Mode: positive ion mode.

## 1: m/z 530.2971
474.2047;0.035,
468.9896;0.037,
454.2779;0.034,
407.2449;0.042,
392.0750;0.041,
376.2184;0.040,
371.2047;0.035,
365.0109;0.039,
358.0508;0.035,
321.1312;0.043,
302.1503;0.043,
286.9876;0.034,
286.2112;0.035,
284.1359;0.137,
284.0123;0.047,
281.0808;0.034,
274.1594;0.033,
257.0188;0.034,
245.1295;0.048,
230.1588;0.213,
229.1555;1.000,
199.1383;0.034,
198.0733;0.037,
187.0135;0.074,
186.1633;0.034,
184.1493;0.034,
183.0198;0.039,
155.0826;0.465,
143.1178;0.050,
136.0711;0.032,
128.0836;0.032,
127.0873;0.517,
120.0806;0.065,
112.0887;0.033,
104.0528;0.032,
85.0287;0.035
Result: Tentatively CCC(C)C(NC(=O)C1CCCN1C(=O)C(Cc1ccccc1)NC(=O)C1CCCN1C(=O)CN)C(=O)O or a related isomer (C27H39N5O6, [M+H]+). Likely class: Polypeptides. Retention time: 170 s.
Ranked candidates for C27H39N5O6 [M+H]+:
  CCC(C)C(NC(=O)C1CCCN1C(=O)C(Cc1ccccc1)NC(=O)C1CCCN1C(=O)CN)C(=O)O: 45%
  CC(C)CC(NC(=O)C1CCCN1C(=O)C(Cc1ccccc1)NC(=O)C1CCCN1C(=O)CN)C(=O)O: 14%
  something else: 41%
Peak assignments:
  376.2184 C15H30N5O6+
  302.1503 C16H20N3O3+
  284.1359 C11H18N5O4+
  245.1295 C14H17N2O2+
  229.1555 C11H21N2O3+
  143.1178 C7H15N2O+
  127.0873 C6H11N2O+
  120.0806 C8H10N+

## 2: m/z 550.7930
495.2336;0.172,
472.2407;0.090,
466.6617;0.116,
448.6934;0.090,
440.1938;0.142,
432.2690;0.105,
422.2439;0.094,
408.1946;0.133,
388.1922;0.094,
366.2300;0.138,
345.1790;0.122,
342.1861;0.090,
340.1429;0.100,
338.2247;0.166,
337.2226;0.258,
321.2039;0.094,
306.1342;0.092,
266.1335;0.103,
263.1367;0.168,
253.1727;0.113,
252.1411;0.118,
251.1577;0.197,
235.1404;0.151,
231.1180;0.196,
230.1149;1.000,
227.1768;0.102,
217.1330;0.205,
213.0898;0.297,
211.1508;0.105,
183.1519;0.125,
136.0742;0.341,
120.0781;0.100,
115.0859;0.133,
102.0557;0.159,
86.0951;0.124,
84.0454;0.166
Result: Low-mass fragments fit 115.0859 C5H11N2O+, 102.0557 C4H8NO2+. No formula scored well. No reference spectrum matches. Retention time: 174 s.

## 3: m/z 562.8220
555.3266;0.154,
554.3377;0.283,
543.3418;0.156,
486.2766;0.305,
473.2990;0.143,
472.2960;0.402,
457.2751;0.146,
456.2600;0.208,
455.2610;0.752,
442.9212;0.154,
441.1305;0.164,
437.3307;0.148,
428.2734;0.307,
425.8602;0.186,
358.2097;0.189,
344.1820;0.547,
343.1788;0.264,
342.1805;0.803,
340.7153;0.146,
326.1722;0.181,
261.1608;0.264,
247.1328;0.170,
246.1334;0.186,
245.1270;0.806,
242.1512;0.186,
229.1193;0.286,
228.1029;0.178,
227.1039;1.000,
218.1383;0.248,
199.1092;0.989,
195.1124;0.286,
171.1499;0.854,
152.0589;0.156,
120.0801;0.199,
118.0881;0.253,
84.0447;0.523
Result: Low-mass fragments fit 171.1499 C9H19N2O+, 120.0801 C8H10N+, 84.0447 C4H6NO+. Possible markers: 120.0801 (phenylalanine immonium), 84.0447 (glutamate or glutamine fragment). No formula scored well. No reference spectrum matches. Retention time: 185 s.

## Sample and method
Instrument: maXis
Extract: methanol
Strain: Propionibacterium acnes HL050PA2
Time: 72 h anaerobic incubation
Run type: medium control
Medium: fecal culture medium with bile salts
Method: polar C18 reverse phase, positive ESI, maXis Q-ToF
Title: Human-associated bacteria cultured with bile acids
